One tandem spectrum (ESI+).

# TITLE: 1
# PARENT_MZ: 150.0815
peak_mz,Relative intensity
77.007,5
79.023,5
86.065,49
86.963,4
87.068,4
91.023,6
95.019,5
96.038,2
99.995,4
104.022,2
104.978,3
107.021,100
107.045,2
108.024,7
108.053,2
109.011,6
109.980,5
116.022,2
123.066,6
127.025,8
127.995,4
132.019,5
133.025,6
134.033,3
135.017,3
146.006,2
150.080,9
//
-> Precursor loses CH2O2 + H2O to 86.065. RT 16 s.

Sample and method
Source: Moorena bouillonii
MS platform: impact HD
Run details: material: cyanobacterial biomass; shrimp association: shrimp; setting: Paracel Islands; extract: dichloromethane-methanol (2:1); latitude and longitude as deposited: 16.85 N, 112.35 E
Project: Moorena bouillonii extracts
Keywords: Cyanobacterium, Moorena bouillonii
